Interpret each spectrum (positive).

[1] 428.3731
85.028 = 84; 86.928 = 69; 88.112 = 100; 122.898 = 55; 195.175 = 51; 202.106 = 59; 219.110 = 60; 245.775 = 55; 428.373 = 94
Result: Best ion formula, uncertain: C25H50NO4+. The spectrum may be mixed. Retention 4.0 min. CE 30.

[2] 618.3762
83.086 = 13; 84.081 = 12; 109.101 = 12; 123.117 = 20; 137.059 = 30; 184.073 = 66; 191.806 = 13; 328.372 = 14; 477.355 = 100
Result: Best ion formula, uncertain: C31H57NO9P+. Class: Glycerophospholipids. Estimated probability 0.81. Retention 4.0 min. CE 30.
Peaks: 477.355 C29H49O5+ | 184.073 C5H15NO4P+ | 137.059 C8H9O2+ | 123.117 C9H15+ | 109.101 C8H13+ | 84.081 C5H10N+ | 83.086 C6H11+

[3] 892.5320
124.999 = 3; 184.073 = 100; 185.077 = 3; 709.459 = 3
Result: Best ion formula, uncertain: C46H80NNaO12P+. Another ion of the same compound would help confirm this. Estimated probability 0.75. Retention 4.0 min. CE 30.

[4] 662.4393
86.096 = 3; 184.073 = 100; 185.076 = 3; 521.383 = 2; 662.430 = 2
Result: Probably PS O-28:2, C34H64NO9P, as [M+H]+. Estimated probability 0.74. Retention 4.0 min. CE 30.
Peaks: 662.430 precursor | 184.073 C5H15NO4P+

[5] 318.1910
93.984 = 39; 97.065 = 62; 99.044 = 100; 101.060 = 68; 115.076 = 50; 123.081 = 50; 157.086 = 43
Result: Best ion formula, uncertain: C15H28NO6+. Estimated probability 0.87. Retention 4.0 min. CE 30.
Peaks: 157.086 C8H13O3+ | 123.081 C8H11O+ | 115.076 C6H11O2+ | 101.060 C5H9O2+ | 99.044 C5H7O2+ | 97.065 C6H9O+

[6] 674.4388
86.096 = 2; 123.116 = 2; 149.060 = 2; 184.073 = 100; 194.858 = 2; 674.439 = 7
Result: A weak lead: PS 29:1, C35H66NO10P, [M+H-H2O]+. Estimated probability 0.65. Retention 4.0 min. CE 30.
Peaks: 674.439 precursor | 184.073 C5H15NO4P+

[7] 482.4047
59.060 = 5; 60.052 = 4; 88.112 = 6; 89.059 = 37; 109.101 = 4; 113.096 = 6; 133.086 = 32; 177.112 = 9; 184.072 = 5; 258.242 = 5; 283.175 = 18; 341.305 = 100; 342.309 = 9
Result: C25H56NO7+; most likely C25H52O7 as [M+NH4]+. No structure assigned. Some main peaks are unassigned, so the spectrum may be mixed. The spectrum may be mixed. Retention 4.0 min. CE 30.

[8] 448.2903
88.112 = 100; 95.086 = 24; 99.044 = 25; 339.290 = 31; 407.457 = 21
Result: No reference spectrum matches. Formula: undetermined. By mass alone: 99.044 C5H7O2+, 95.086 C7H11+, 88.112 C5H14N+. The spectrum may be mixed. Retention 4.0 min. CE 30.

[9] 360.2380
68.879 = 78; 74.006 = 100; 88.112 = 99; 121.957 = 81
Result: Best ion formula, uncertain: C18H34NO6+. This scan alone may not settle the call. Some main peaks are unassigned, so the spectrum may be mixed. The spectrum may be mixed. Retention 4.0 min. CE 30.

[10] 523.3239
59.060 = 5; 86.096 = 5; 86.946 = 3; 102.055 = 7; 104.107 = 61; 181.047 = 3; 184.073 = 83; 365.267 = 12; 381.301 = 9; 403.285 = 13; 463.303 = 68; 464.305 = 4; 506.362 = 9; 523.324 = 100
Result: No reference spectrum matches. Candidate ion formulas, none certain: C28H44N4NaO4+ (score 0.08, explains 85%). By mass alone: 104.107 C5H14NO+, 102.055 C4H8NO2+, 86.096 C5H12N+, 59.060 C2H7N2+. Retention 4.0 min. CE 30.

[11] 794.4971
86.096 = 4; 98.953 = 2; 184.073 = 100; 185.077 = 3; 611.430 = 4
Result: Probably PS 37:6, C43H72NO10P, as [M+H]+. Estimated probability 0.70. Retention 4.0 min. CE 30.
Peaks: 184.073 C5H15NO4P+ | 86.096 C5H12N+

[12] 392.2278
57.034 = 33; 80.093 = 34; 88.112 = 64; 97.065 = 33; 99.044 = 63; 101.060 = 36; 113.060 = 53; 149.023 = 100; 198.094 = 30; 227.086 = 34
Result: Best ion formula, uncertain: C18H34NO8+. Estimated probability 0.74. The spectrum may be mixed. Retention 4.0 min. CE 30.
Peaks: 149.023 C8H5O3+ | 113.060 C6H9O2+ | 101.060 C5H9O2+ | 99.044 C5H7O2+ | 97.065 C6H9O+ | 88.112 C5H14N+ | 57.034 C3H5O+

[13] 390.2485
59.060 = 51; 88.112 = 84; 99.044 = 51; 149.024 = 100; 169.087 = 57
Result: Best ion formula, uncertain: C19H36NO7+. This scan alone may not settle the call. Estimated probability 0.77. The spectrum may be mixed. Retention 4.0 min. CE 30.
Peaks: 169.087 C9H13O3+ | 149.024 C8H5O3+ | 99.044 C5H7O2+ | 88.112 C5H14N+

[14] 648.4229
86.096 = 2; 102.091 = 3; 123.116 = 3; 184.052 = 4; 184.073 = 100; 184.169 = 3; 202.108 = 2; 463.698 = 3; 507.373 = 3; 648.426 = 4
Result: Best ion formula, uncertain: C33H63NO9P+. This scan alone may not settle the call. Estimated probability 0.70. Retention 4.0 min. CE 30.
Peaks: 648.426 precursor | 184.073 C5H15NO4P+

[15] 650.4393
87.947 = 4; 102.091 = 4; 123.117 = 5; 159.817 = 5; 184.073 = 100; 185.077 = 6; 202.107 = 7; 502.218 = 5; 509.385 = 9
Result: Probably PC 25:1;O, C33H64NO9P, as [M+H]+. Estimated probability 0.75. The spectrum may be mixed. Retention 4.0 min. CE 30.
Peaks: 202.107 C9H16NO4+ | 184.073 C5H15NO4P+ | 123.117 C9H15+

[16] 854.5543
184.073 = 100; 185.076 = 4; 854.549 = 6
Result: Best ion formula, uncertain: C46H81NO11P+. Estimated probability 0.72. Retention 4.0 min. CE 30.
Peaks: 854.549 precursor | 184.073 C5H15NO4P+

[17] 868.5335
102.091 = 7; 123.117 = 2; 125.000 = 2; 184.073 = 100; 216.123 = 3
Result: Best ion formula, uncertain: C46H79NO12P+. Estimated probability 0.69. Retention 4.0 min. CE 30.
Peaks: 184.073 C5H15NO4P+ | 102.091 C5H12NO+

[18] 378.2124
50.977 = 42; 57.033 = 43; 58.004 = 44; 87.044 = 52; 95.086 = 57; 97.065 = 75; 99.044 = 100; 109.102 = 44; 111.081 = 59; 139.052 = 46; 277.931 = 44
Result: C17H32NO8+; most likely C17H28O8 as [M+NH4]+. No structure assigned. This scan alone may not settle the call. Estimated probability 0.86. Retention 4.0 min. CE 30.
Candidates for C17H28O8 [M+NH4]+, with the chance of each: 0.34 C(OCC(COCC1CO1)(COCC1CO1)COCC1CO1)C1CO1 | 0.05 CCC(=O)OCC(COC(=O)CC)(COC(=O)CC)COC(=O)CC | 0.61 not listed
Peaks: 111.081 C7H11O+ | 109.102 C8H13+ | 99.044 C5H7O2+ | 97.065 C6H9O+ | 95.086 C7H11+ | 87.044 C4H7O2+ | 57.033 C3H5O+

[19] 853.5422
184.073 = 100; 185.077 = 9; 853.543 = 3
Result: Best ion formula, uncertain: C46H79NO11P+. Class: Glycerophospholipids. What was isolated is the M+1 isotope of that ion. Estimated probability 0.79. Retention 4.1 min. CE 30.

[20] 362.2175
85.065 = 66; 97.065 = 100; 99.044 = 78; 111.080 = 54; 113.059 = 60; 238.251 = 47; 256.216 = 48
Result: Tentatively [6-oxo-6-(2-prop-2-enoyloxyethoxy)hexyl] 6-hydroxyhexanoate, C=CC(=O)OCCOC(=O)CCCCCOC(=O)CCCCCO (C17H28O7, [M+NH4]+). This scan alone may not settle the call. Estimated probability 0.59. Retention 4.1 min. CE 30.
Candidates for C17H28O7 [M+NH4]+, with the chance of each: 0.59 [6-oxo-6-(2-prop-2-enoyloxyethoxy)hexyl] 6-hydroxyhexanoate, C=CC(=O)OCCOC(=O)CCCCCOC(=O)CCCCCO | 0.41 not listed
Peaks: 113.059 C6H9O2+ | 111.080 C7H11O+ | 99.044 C5H7O2+ | 97.065 C6H9O+ | 85.065 C5H9O+

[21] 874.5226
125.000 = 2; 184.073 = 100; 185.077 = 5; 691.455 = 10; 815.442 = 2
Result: Best ion formula, uncertain: C46H78NNaO11P+. Another ion of the same compound would help confirm this. Estimated probability 0.70. The spectrum may be mixed. Retention 4.1 min. CE 30.

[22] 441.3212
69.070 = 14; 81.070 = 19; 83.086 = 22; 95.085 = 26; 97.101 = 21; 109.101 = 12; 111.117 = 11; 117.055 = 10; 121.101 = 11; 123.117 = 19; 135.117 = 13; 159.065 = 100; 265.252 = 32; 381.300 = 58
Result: C25H45O6+; most likely C25H44O6 as [M+H]+. No structure assigned. Class: Glycerolipids. Estimated probability 0.95. Retention 4.1 min. CE 30.
Peaks: 381.300 C23H41O4+ (C2H4O2 lost) | 265.252 C18H33O+ | 159.065 C7H11O4+ | 135.117 C10H15+ | 123.117 C9H15+ | 121.101 C9H13+ | 117.055 C5H9O3+ | 111.117 C8H15+ | 109.101 C8H13+ | 97.101 C7H13+ | 95.085 C7H11+ | 83.086 C6H11+ | 81.070 C6H9+ | 69.070 C5H9+

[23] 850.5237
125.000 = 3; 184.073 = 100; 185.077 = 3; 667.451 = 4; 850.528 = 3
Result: Best ion formula, uncertain: C46H77NO11P+. Estimated probability 0.82. Retention 4.1 min. CE 30.
Peaks: 850.528 precursor | 184.073 C5H15NO4P+

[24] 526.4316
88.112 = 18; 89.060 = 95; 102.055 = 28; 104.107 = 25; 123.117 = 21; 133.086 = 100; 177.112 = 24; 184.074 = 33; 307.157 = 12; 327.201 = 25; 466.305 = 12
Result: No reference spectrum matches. Formula: undetermined. By mass alone: 133.086 C6H13O3+, 123.117 C9H15+, 104.107 C5H14NO+, 102.055 C4H8NO2+, 89.060 C4H9O2+, 88.112 C5H14N+. The spectrum may be mixed. Retention 4.1 min. CE 30.

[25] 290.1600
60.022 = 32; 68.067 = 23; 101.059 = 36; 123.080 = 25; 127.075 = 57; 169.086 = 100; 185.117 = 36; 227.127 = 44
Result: C13H24NO6+; most likely C13H20O6 as [M+NH4]+. No structure assigned. Estimated probability 0.82. Retention 4.1 min. CE 30.
Peaks: 227.127 C12H19O4+ (CH5NO2 lost) | 185.117 C10H17O3+ | 169.086 C9H13O3+ | 127.075 C7H11O2+ | 123.080 C8H11O+ | 101.059 C5H9O2+

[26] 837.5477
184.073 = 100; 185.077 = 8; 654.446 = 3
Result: Tentatively CCCc1oc(CCCCCCCCC(=O)OCC(COP(=O)([O-])OCC[N+](C)(C)C)OC(=O)CCCC=CCC=CCC=CCC=CCCCCCO)c(C)c1C or a related isomer (C46H78NO10P, [M+H]+). Class: Glycerophospholipids. What was isolated is the M+1 isotope of that ion. Estimated probability 0.51. Retention 4.1 min. CE 30.

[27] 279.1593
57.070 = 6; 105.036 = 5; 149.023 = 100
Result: Best ion formula, uncertain: C16H23O4+. Class: Benzene and substituted derivatives. Estimated probability 0.89. Retention 4.1 min. CE 30.
Candidates for C16H22O4 [M+H]+, with the chance of each: 0.32 Dibutyl phthalate, CCCCOC(=O)c1ccccc1C(=O)OCCCC | 0.10 Diisobutyl phthalate, CC(C)COC(=O)c1ccccc1C(=O)OCC(C)C | 0.07 Octyl hydrogen phthalate, CCCCCCCCOC(=O)c1ccccc1C(=O)O | 0.51 not listed
Peaks: 149.023 C8H5O3+ | 57.070 C4H9+

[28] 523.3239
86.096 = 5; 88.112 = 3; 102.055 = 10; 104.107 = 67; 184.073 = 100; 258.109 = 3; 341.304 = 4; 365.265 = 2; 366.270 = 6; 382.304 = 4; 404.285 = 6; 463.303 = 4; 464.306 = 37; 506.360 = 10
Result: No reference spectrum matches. Formula: undetermined. By mass alone: 104.107 C5H14NO+, 102.055 C4H8NO2+, 86.096 C5H12N+. Retention 4.1 min. CE 30.

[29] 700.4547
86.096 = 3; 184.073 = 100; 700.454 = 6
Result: Probably PS 31:2, C37H68NO10P, as [M+H-H2O]+. This scan alone may not settle the call. Estimated probability 0.77. Retention 4.1 min. CE 30.
Peaks: 700.454 precursor | 184.073 C5H15NO4P+

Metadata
Sample origin: Caenorhabditis elegans
Acquired on: Thermo Orbitrap ID-X Tribrid
Method: positive mode lipidomics, C18
Genotype: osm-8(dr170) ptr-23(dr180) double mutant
Medium: NGM plates with OP50, 51 mM NaCl
Material: whole worms (day 1 adults)
Time: day 1 adult
Run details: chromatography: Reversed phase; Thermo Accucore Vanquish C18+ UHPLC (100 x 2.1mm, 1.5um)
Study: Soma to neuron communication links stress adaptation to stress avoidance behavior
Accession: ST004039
